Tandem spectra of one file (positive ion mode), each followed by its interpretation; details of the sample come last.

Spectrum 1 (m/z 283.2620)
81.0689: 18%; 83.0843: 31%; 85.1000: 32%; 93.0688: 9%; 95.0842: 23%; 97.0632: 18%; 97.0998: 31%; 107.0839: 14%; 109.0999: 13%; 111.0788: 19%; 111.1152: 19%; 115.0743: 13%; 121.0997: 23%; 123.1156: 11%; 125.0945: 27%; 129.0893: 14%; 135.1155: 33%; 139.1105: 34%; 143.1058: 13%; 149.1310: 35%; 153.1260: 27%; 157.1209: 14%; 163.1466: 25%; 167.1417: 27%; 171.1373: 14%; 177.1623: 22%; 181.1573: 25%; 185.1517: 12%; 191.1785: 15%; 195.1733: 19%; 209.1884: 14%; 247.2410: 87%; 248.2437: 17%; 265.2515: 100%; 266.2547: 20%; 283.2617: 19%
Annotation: Composition C18H35O2+; not identified further. A better scan would help confirm this. tR 6.5 min.

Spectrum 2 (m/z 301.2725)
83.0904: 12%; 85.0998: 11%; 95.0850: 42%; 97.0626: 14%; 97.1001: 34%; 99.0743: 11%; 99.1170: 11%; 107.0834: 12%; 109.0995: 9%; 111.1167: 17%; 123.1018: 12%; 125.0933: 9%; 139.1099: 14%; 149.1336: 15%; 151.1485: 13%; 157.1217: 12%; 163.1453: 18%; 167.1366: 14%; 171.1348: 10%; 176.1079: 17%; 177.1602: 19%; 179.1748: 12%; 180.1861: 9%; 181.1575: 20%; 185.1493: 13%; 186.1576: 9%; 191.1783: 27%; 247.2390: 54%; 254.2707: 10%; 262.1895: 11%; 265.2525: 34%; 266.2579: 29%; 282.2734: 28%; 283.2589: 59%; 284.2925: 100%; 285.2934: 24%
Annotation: Best ion formula, uncertain: C18H37O3+. Some main peaks are unassigned, so the spectrum may be mixed. tR 6.5 min.

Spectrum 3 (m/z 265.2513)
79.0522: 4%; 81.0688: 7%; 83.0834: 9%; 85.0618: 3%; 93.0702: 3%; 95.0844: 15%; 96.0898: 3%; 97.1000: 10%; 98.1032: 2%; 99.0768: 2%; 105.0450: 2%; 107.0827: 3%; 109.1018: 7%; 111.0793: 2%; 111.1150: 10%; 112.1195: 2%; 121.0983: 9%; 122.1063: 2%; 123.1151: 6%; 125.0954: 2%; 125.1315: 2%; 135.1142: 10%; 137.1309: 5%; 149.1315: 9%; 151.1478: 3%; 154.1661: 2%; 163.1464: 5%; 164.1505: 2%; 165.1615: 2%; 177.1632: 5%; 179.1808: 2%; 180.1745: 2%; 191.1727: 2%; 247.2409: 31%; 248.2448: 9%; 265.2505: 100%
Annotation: Composition C18H33O+; not identified further. A better scan would help confirm this. Confidence 0.98. tR 6.5 min.
Fragment ions: 265.2505 C18H33O+ precursor; 247.2409 C18H31+ (H2O lost); 177.1632 C13H21+ (C5H12O lost); 151.1478 C11H19+; 149.1315 C11H17+; 125.1315 C9H17+; 125.0954 C8H13O+; 111.0793 C7H11O+; 109.1018 C8H13+; 97.1000 C7H13+; 95.0844 C7H11+; 93.0702 C7H9+; 81.0688 C6H9+

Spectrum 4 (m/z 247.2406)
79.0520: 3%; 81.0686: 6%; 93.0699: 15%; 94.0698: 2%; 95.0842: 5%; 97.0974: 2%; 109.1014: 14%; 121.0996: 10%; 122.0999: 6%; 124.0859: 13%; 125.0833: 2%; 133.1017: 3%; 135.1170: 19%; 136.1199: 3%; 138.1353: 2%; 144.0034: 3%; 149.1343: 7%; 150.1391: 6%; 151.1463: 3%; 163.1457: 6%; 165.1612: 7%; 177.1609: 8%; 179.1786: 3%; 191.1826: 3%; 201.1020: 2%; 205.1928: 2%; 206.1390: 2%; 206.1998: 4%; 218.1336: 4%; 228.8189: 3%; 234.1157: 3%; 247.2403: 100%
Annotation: Best ion formula, uncertain: C18H31+. A better scan would help confirm this. tR 6.5 min.

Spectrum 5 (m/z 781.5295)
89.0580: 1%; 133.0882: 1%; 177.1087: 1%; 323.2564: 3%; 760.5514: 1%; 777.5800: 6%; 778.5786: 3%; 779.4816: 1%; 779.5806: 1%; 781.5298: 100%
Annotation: Best ion formula, uncertain: C38H78NaO14+. This ion alone may not settle the call. tR 6.5 min.

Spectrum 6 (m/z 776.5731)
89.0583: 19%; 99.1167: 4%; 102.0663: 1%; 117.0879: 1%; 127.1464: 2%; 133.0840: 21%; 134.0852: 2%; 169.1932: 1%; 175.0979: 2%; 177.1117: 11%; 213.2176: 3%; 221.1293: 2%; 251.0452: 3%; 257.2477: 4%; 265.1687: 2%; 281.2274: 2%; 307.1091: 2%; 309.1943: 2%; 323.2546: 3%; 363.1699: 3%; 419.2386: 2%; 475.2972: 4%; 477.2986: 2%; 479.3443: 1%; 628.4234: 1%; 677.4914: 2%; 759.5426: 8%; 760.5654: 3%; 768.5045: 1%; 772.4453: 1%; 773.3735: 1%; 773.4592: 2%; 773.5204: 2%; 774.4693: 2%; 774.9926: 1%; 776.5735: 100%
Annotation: Best ion formula, uncertain: C38H82NO14+. A better scan would help confirm this. tR 6.5 min.

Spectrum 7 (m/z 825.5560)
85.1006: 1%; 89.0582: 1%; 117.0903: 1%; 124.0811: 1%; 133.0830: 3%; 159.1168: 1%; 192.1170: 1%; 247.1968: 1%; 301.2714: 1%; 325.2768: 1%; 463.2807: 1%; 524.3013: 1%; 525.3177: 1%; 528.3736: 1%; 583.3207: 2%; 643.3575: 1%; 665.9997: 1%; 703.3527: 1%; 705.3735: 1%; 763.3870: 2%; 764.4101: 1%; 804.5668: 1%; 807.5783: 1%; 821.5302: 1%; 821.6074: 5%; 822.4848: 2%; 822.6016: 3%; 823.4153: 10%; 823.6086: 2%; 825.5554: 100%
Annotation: Best ion formula, uncertain: C40H82NaO15+. This ion alone may not settle the call. tR 6.5 min.

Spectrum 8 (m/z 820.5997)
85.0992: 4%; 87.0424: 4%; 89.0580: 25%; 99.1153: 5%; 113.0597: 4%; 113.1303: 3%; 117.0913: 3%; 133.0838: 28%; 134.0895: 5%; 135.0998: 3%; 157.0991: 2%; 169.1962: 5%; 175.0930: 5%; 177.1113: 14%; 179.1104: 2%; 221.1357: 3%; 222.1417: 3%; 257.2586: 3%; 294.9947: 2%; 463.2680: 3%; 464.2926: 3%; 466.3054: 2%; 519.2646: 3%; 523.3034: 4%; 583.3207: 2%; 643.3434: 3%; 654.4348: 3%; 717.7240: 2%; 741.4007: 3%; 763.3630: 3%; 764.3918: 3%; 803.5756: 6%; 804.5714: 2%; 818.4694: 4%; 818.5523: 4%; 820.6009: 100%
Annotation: Best ion formula, uncertain: C40H86NO15+. A better scan would help confirm this. tR 6.5 min.

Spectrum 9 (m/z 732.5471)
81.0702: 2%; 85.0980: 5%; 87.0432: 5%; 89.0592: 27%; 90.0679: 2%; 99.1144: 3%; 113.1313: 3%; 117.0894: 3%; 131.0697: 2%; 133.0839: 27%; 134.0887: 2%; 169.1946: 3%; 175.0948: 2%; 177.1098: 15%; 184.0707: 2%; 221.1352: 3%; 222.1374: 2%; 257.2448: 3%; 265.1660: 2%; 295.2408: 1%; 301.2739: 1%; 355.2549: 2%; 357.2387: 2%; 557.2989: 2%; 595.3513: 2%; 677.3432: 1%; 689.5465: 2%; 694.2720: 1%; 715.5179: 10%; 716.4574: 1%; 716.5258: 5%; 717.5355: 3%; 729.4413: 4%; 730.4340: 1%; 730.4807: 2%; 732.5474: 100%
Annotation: Best ion formula, uncertain: C36H78NO13+. A better scan would help confirm this. tR 6.6 min.

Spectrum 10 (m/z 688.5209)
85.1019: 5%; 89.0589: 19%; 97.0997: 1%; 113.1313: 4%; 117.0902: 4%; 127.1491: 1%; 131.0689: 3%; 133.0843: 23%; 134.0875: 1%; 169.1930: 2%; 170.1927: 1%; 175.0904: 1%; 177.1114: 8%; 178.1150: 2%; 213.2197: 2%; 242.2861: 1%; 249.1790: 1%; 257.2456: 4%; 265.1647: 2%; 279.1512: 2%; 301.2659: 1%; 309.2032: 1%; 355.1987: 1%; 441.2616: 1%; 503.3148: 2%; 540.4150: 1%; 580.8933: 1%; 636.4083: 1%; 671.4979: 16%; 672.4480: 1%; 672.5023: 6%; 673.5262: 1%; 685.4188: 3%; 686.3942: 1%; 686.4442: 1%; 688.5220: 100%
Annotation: Composition C34H74NO12+; not identified further. A better scan would help confirm this. tR 6.6 min.

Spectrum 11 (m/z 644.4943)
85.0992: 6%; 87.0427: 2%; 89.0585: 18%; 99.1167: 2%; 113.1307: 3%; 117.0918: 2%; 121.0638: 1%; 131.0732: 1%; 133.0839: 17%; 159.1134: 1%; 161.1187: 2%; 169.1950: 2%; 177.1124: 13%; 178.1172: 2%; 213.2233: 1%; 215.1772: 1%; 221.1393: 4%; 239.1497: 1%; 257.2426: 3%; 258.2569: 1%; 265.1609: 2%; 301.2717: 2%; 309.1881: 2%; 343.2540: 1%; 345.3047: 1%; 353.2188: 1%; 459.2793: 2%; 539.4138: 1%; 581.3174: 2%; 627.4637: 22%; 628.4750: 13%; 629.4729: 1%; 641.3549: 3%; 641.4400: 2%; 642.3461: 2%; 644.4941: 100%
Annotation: Best ion formula, uncertain: C32H70NO11+. A better scan would help confirm this. tR 6.6 min.

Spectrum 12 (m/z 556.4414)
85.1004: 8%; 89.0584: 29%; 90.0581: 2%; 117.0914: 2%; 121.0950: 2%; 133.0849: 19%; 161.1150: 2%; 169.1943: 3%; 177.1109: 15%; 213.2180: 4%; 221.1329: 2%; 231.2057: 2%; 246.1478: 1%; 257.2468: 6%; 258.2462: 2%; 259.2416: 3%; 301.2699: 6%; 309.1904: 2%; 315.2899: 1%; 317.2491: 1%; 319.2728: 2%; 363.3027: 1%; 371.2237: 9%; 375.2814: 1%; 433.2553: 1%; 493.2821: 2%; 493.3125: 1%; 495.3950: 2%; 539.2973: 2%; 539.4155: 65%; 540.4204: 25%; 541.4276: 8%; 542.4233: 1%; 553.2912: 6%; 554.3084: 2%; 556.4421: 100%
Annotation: [M+NH4]+ of C28H58O9; a weak lead is Octaethylene glycol monododecyl ether, CCCCCCCCCCCCOCCOCCOCCOCCOCCOCCOCCOCCO or something close to it. Confidence 0.62. tR 6.6 min.
Chance of each structure for C28H58O9 [M+NH4]+: Octaethylene glycol monododecyl ether, CCCCCCCCCCCCOCCOCCOCCOCCOCCOCCOCCOCCO, p=0.62; other, p=0.38
Fragment ions: 556.4421 C28H62NO9+ precursor; 539.4155 C28H59O9+ (NH3 lost); 257.2468 C16H33O2+; 169.1943 C12H25+; 133.0849 C6H13O3+; 85.1004 C6H13+

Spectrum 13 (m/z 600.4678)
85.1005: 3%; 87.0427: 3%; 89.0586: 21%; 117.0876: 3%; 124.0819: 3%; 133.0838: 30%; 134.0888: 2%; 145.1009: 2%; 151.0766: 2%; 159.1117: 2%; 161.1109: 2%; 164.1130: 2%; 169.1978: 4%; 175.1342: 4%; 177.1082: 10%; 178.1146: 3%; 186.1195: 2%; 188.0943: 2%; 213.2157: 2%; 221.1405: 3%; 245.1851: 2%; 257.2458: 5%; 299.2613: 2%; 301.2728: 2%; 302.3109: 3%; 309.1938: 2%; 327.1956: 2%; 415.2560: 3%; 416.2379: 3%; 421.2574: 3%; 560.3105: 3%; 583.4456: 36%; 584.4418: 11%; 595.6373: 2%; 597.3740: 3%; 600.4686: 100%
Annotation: Composition C30H66NO10+; not identified further. A better scan would help confirm this. tR 6.6 min.

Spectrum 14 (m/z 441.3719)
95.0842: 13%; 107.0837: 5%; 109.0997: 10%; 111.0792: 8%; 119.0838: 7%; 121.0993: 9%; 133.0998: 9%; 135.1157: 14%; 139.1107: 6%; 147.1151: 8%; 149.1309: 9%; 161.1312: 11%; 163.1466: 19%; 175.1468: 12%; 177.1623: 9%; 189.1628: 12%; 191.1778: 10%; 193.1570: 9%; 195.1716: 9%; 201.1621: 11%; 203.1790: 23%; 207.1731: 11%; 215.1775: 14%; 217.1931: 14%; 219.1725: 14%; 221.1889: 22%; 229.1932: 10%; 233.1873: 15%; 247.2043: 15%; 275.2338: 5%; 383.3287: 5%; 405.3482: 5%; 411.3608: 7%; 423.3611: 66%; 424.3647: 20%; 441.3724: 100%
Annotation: Composition C30H49O2+; not identified further. A better scan would help confirm this. tR 6.6 min.

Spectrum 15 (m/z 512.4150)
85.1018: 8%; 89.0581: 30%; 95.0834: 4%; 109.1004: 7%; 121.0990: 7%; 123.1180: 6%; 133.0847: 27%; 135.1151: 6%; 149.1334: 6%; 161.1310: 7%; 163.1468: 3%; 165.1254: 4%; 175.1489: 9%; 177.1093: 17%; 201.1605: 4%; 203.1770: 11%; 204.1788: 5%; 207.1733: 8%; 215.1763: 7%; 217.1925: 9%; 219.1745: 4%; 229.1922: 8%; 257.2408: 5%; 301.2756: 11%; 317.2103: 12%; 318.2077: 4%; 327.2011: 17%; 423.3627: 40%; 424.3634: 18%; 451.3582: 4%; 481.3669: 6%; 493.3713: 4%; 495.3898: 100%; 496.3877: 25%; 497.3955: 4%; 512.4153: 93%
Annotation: Composition C26H58NO8+; not identified further. A better scan would help confirm this. tR 6.6 min.

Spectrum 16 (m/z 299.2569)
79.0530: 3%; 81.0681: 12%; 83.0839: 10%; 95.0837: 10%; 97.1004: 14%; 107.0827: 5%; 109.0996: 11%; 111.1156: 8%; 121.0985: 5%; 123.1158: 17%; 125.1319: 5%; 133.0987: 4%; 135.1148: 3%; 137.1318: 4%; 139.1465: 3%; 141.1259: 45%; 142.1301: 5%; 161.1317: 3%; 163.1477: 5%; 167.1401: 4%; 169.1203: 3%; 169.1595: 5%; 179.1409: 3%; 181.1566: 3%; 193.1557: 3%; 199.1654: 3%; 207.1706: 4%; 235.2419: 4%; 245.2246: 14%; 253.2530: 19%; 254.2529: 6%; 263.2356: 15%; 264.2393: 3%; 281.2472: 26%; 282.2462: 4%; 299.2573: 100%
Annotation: Composition C18H35O3+; not identified further. A better scan would help confirm this. Confidence 0.97. tR 6.6 min.
Fragment ions: 299.2573 C18H35O3+ precursor; 281.2472 C18H33O2+ (H2O lost); 263.2356 C18H31O+ (2 H2O lost); 253.2530 C17H33O+ (CH2O2 lost); 245.2246 C18H29+ (3 H2O lost); 235.2419 C17H31+ (CH2O2 + H2O lost); 163.1477 C12H19+; 161.1317 C12H17+; 137.1318 C10H17+; 125.1319 C9H17+; 123.1158 C9H15+; 111.1156 C8H15+; 97.1004 C7H13+

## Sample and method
Species: Homo sapiens
Instrument: maXis impact HD
Preparation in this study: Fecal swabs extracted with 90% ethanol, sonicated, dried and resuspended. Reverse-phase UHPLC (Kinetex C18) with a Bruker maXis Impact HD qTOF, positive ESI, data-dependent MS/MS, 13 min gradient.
Extract: 90% ethanol-water
Material: stool (fecal swab)
Method: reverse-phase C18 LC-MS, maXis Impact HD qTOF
Data set: American Gut Phase 1 - Metabolomics
Repository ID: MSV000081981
